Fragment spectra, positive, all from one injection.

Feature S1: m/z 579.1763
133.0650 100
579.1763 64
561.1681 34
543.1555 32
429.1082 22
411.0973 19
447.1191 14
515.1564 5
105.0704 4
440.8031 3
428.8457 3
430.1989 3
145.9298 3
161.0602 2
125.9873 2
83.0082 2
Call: Losses from the precursor: H2O to 561.1681, 2 H2O to 543.1555. Tentative formulas, best first: C33H27N2O8+ (score 0.83, explains 76%). Top candidate: [M+H]+ of C33H26N2O8. Under C33H27N2O8+: main product ions: 561.1681 C33H25N2O7+, 543.1555 C33H23N2O6+, 447.1191 C24H19N2O7+, 429.1082 C24H17N2O6+, 411.0973 C24H15N2O5+, 133.0650 C9H9O+, 105.0704 C8H9+. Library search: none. Elutes at 224 s.

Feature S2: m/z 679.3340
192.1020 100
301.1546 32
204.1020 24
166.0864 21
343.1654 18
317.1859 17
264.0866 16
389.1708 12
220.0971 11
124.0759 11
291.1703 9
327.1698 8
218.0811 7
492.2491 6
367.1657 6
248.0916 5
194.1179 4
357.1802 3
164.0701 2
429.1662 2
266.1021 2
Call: Fragments with one fitting formula: 124.0759 C7H10NO+. Tentative formulas, best first: C36H47N4O9+ (score 0.08, explains 91%). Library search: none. Elutes at 219 s.

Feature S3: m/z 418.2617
294.1362 100
173.1175 35 C9H17O3+
122.0273 25 C3H8NO2S+
161.1324 16 C12H17+
109.1015 14 C8H13+
179.1430 12 C12H19O+
95.0861 12 C7H11+
155.1069 11 C9H15O2+
186.0193 11
279.2325 10 C18H31O2+
67.0549 9 C5H7+
81.0705 9 C6H9+
69.0705 7 C5H9+
119.0857 7 C9H11+
83.0862 6 C6H11+
124.0760 5 C7H10NO+
120.0812 5 C8H10N+
137.1324 5 C10H17+
133.1015 4 C10H13+
250.0649 4
255.1363 4
135.1170 3
121.1014 3
105.0704 3
356.1310 3
235.1241 3
55.0550 2
97.1016 2
Call: Likely formula C21H39NO5S ([M+H]+, ion C21H40NO5S+). Confidence 0.87. Elutes at 233 s.

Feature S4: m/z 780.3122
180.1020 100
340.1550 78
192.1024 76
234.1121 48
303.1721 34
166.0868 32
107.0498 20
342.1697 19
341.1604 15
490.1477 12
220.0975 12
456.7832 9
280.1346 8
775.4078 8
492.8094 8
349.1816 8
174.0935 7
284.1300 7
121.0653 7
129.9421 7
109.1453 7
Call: Fragments with one fitting formula: 166.0868 C9H12NO2+, 121.0653 C8H9O+, 107.0498 C7H7O+. No formula scored well. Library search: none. Elutes at 231 s.

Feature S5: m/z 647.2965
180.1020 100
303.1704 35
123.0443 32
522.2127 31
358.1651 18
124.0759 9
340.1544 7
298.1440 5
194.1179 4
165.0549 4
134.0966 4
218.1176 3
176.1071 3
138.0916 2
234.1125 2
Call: Fragments with one fitting formula: 124.0759 C7H10NO+, 123.0443 C7H7O2+. Tentative formulas, best first: C36H43N2O9+ (score 0.23, explains 96%). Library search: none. Elutes at 229 s.

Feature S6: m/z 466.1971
466.1970 100 precursor
448.0784 24
406.1767 24 C23H24N3O4+ (loss of C2H4O2)
304.1182 22 C16H18NO5+
285.1233 21 C16H17N2O3+
163.0867 15 C9H11N2O+
430.0679 10
297.1234 8 C17H17N2O3+
319.1292 7 C16H19N2O5+
389.1498 7 C23H21N2O4+ (loss of C2H7NO2)
239.1183 7 C15H15N2O+
391.1533 6 C22H21N3O4+•
448.1789 6
412.0557 6
225.1029 5 C14H13N2O+
343.1287 5 C18H19N2O5+
189.1015 5
299.1397 4 C17H19N2O3+
451.1725 4
449.1706 4 C25H25N2O6+ (loss of NH3)
124.0761 4 C7H10NO+
154.0501 3 C7H8NO3+
393.1678 3
388.1643 3 C20H24N2O6+•
327.2314 3
331.1295 3 C17H19N2O5+
271.1079 3 C15H15N2O3+
212.0943 3 C13H12N2O+•
Call: Likely formula C25H27N3O6 ([M+H]+, ion C25H28N3O6+). Likely class: Tetrapyrroles and derivatives. Confidence 0.86. Elutes at 229 s.
Structure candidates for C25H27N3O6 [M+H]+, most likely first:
  Uroerythrin, C=CC1=C(C)C(=O)N=C1C=c1[nH]c(=Cc2[nH]c(O)c(C)c2CCC(=O)O)c(CCC(=O)O)c1C, p=21%
  C=CC1=C(C)C(=Cc2[nH]c(C=C3NC(=O)C(C)=C3CCC(=O)O)c(CCC(=O)O)c2C)NC1=O, p=19%
  not listed, p=60%

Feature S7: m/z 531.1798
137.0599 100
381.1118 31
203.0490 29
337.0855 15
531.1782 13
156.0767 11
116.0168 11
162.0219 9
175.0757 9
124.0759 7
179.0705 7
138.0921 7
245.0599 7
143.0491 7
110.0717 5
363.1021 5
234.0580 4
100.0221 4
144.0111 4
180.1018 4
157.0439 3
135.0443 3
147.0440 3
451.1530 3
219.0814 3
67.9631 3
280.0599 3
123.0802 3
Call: Fragments with one fitting formula: 156.0767 C6H10N3O2+, 143.0491 C10H7O+, 138.0921 C8H12NO+, 137.0599 C8H9O2+, 124.0759 C7H10NO+. No formula scored well. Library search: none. Elutes at 218 s.

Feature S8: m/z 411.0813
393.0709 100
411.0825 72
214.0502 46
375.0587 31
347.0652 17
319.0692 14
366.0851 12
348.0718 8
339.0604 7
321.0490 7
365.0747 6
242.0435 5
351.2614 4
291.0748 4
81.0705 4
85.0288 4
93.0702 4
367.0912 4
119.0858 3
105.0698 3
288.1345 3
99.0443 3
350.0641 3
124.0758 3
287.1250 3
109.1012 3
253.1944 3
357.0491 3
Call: Losses from the precursor: H2O to 393.0709, CH2O2 + H2O to 347.0652. No formula scored well. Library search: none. Elutes at 227 s.

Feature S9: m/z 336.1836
247.0997 100 C14H16ClN2+ (loss of C4H11NO)
336.1834 55 precursor
85.0290 48
158.1541 23 C9H20NO+
102.0918 8 C5H12NO+
133.1014 7 C10H13+
72.0816 6 C4H10N+
191.1066 6
179.0373 6 C9H8ClN2+
105.0703 5 C8H9+
119.0863 5 C9H11+
147.1163 5 C11H15+
81.0706 4 C6H9+
84.0815 4 C5H10N+
60.0815 4
191.0375 4
91.0548 3
69.0706 3
208.0969 3
79.0548 3
95.0859 3
123.0444 3
204.0477 3
159.1170 3
183.0652 2
175.1124 2
90.0918 2
Call: Tentatively Hydroxychloroquine, CCN(CCO)CCCC(C)Nc1ccnc2cc(Cl)ccc12 (C18H26ClN3O, [M+H]+). Likely class: Quinolines and derivatives. Confidence 0.64. Elutes at 217 s.
Structure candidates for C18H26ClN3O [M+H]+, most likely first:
  Hydroxychloroquine, CCN(CCO)CCCC(C)Nc1ccnc2cc(Cl)ccc12, p=64%
  CC[N+]([O-])(CC)CCCC(C)Nc1ccnc2cc(Cl)ccc12, p=6%
  not listed, p=30%

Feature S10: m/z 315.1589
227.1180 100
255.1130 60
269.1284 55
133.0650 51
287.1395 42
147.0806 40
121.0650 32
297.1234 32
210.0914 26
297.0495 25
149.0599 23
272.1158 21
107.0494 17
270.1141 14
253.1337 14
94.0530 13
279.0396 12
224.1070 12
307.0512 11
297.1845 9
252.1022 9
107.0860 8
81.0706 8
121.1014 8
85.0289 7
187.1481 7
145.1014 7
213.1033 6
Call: Fragments with one fitting formula: 145.1014 C11H13+, 121.1014 C9H13+, 121.0650 C8H9O+, 107.0860 C8H11+, 107.0494 C7H7O+, 85.0289 C4H5O2+. No formula scored well. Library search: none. Elutes at 219 s.

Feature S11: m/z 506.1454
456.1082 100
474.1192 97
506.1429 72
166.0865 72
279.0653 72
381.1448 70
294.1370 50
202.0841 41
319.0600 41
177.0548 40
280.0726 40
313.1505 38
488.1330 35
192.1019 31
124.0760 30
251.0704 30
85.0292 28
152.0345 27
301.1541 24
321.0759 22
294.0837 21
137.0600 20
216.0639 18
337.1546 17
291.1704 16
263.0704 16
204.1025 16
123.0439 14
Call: Losses from the precursor: CH4O to 474.1192. Fragments with one fitting formula: 137.0600 C8H9O2+, 124.0760 C7H10NO+, 123.0439 C7H7O2+. No formula scored well. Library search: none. Elutes at 223 s.

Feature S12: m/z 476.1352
123.0443 100 C7H7O2+
312.0866 61 C17H14NO5+
294.0759 36 C17H12NO4+
147.0441 22 C9H7O2+
476.1336 15 precursor
165.0548 15 C9H9O3+
458.1247 12 C26H20NO7+ (loss of H2O)
266.0813 7 C16H12NO3+
318.0768 6 C19H12NO4+
328.0813 5 C17H14NO6+
163.0386 5 C9H7O3+
152.0345 5 C7H6NO3+
124.0762 5 C7H10NO+
354.0958 5
301.1792 4
440.1158 4
137.0600 4
148.0601 4
221.0452 3
338.0667 3
412.1165 3
290.0824 3
280.0589 3
322.0706 3
138.0916 3
231.1027 2
374.0867 2
356.0761 2
Call: Ion formula probably C26H22NO8+. Confidence 0.53. Elutes at 218 s.

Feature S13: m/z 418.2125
294.1363 100 C18H18N2O2+•
418.2135 18 precursor
284.0927 14
186.0196 9
279.2316 6
120.0807 4 C8H10N+
235.1243 4
95.0863 4
295.1447 3
81.0705 3
152.0323 3
124.0761 3
262.1206 2
Call: Ion formula probably C25H28N3O3+. Another ion of the same compound would help confirm this. Confidence 0.70. Elutes at 224 s.

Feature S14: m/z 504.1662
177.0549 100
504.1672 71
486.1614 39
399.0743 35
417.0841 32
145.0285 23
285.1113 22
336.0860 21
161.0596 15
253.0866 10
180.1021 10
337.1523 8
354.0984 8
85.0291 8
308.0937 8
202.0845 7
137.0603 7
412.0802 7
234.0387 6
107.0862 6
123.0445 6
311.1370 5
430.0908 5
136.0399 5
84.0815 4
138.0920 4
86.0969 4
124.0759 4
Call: Fragments with one fitting formula: 137.0603 C8H9O2+, 123.0445 C7H7O2+, 107.0862 C8H11+, 85.0291 C4H5O2+. No formula scored well. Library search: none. Elutes at 214 s.

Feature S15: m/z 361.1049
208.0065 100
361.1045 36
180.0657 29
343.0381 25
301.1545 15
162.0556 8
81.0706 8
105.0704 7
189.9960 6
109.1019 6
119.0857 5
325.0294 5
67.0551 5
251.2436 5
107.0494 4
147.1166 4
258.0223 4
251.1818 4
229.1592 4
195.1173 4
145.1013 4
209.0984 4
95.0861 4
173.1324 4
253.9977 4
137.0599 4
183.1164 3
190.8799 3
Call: The ion is C20H18NaO5+. Another ion of the same compound would help confirm this. Some main peaks are unassigned, so the spectrum may be mixed. Elutes at 228 s.

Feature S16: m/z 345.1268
260.0376 100 C13H10NO3S+ (loss of C5H11N)
345.1273 75 precursor
244.0426 33 C13H10NO2S+
112.0761 26 C6H10NO+
242.0274 22 C13H8NO2S+
123.0445 19 C7H7O2+
214.0327 16 C12H8NOS+
69.0708 12 C5H9+
194.0283 12 C9H8NO2S+
84.0817 11 C5H10N+
198.0386 10 C12H8NS+
327.1172 10 C18H19N2O2S+ (loss of H2O)
176.0176 9 C9H6NOS+
99.0448 7 C5H7O2+
121.1016 7 C9H13+
327.2329 6
260.0632 6
86.0972 6 C5H12N+
152.1075 6 C9H14NO+
155.0706 6 C8H11O3+
107.0862 5 C8H11+
301.1550 5 C17H21N2O3+ (loss of CS)
141.0552 5 C7H9O3+
327.1995 5
98.0970 5 C6H12N+
131.0860 5 C10H11+
124.0764 5 C7H10NO+
95.0860 5 C7H11+
Call: Ion formula probably C18H21N2O3S+. A better scan would help confirm this. Confidence 0.74. Elutes at 226 s.

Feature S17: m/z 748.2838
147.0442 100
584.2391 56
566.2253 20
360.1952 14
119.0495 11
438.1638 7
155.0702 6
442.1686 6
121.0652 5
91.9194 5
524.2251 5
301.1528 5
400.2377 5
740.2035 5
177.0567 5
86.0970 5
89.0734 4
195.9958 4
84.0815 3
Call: Fragments with one fitting formula: 155.0702 C8H11O3+, 121.0652 C8H9O+. No formula scored well. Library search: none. Elutes at 231 s.

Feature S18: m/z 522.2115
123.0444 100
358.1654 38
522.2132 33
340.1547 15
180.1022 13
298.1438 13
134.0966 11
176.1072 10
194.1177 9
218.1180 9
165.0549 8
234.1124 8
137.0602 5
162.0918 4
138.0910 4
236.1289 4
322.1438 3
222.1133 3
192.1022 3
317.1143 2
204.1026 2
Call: Fragments with one fitting formula: 137.0602 C8H9O2+, 134.0966 C9H12N+, 123.0444 C7H7O2+. Tentative formulas, best first: C29H32NO8+ (score 0.44, explains 94%); C21H36N3O10S+ (score 0.14, explains 97%). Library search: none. Elutes at 228 s.

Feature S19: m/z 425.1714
298.0710 100 C16H12NO5+
340.0818 91 C18H14NO6+ (loss of C5H11N)
280.0606 52 C16H10NO4+
294.0765 41 C17H12NO4+
322.0704 36
112.0761 25 C6H10NO+
86.0969 24 C5H12N+
254.0452 21 C14H8NO4+
202.0838 20
312.0855 16
85.0288 13 C4H5O2+
325.1528 9
69.0707 9 C5H9+
152.0346 8 C7H6NO3+
339.1337 8 C19H19N2O4+ (loss of C4H6O2)
266.0814 7 C16H12NO3+
272.0558 7 C14H10NO5+
159.0444 7 C10H7O2+
161.0597 6 C10H9O2+
84.0813 5 C5H10N+
256.0605 5 C14H10NO4+
94.0530 5
99.0446 5 C5H7O2+
107.0860 5 C8H11+
276.0685 4
121.0651 4 C8H9O+
79.0546 4 C6H7+
301.1306 4
Call: Ion formula probably C23H25N2O6+. Another ion of the same compound would help confirm this. Confidence 0.56. Elutes at 215 s.

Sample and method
Organism: Homo sapiens
Acquired on: Q Exactive
Extract: methanol-water (1:1)
Method: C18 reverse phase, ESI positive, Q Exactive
Time: visit T1
Treatment: anti-inflammatory diet
Clinical group: rheumatoid arthritis
Material: feces
Project: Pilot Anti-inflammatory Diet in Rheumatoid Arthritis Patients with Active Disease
